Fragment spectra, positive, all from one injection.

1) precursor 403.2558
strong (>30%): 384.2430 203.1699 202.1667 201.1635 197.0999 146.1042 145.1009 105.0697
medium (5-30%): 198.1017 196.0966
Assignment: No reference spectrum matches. No confident formula. Small ions: 145.1009 C11H13+, 105.0697 C8H9+. Observed at 438 s.

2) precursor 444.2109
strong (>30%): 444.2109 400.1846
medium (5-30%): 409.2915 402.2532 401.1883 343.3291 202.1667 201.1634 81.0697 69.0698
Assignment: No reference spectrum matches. No confident formula. Small ions: 81.0697 C6H9+, 69.0698 C5H9+. Observed at 438 s.

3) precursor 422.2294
strong (>30%): 422.2294 [C24H33NNaO4+ precursor]
medium (5-30%): 382.2364 [C24H32NO3+] 230.0807 [C13H12NO3+] 210.0369
weak (<5%): 378.2015 228.1018 [C14H14NO2+] 212.0704 [C13H10NO2+] 166.0469 [C6H9NNaO3+] 81.0697 [C6H9+] 69.0698 [C5H9+]
Assignment: Ion formula probably C24H33NNaO4+. A better scan would help confirm this. Observed at 439 s.

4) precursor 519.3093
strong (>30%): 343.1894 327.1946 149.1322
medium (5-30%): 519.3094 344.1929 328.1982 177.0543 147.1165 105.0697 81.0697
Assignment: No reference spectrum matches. Formula candidates: C33H43O5+, score 0.64; C25H47N2O7S+, score 0.13. Under C33H43O5+: fragments: 343.1894 C21H27O4+, 327.1946 C21H27O3+, 177.0543 C10H9O3+, 149.1322 C11H17+, 147.1165 C11H15+, 105.0697 C8H9+, 81.0697 C6H9+. Observed at 439 s.

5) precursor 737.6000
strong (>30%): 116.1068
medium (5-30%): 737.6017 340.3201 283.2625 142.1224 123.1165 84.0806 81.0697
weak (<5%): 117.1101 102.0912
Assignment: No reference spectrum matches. Formula candidates: C43H81N2O7+, score 0.11. Small ions: 142.1224 C8H16NO+, 123.1165 C9H15+, 116.1068 C6H14NO+, 84.0806 C5H10N+, 81.0697 C6H9+. Observed at 440 s.

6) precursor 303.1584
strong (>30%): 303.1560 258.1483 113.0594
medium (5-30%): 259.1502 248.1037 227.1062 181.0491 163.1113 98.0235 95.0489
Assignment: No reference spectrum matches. No confident formula. Small ions: 163.1113 C11H15O+, 113.0594 C6H9O2+, 98.0235 C4H4NO2+, 95.0489 C6H7O+. Observed at 440 s.

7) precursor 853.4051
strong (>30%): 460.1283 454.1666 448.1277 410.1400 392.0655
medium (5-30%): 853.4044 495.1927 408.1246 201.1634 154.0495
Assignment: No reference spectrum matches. No confident formula. Small ions: 154.0495 C7H8NO3+. Observed at 440 s.

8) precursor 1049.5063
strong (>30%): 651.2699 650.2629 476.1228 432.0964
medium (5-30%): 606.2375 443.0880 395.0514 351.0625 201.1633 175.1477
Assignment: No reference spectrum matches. No confident formula. Observed at 441 s.

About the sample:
Sample origin: Alternaria
Mass spectrometer: Q Exactive
Method: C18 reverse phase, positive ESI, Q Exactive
Material: fungal culture extract
Time: 3 weeks
Extract: ethyl acetate
Project: Chemical and Genetic Fungal Diversity
Tags: LCMS, ALTERNARIA
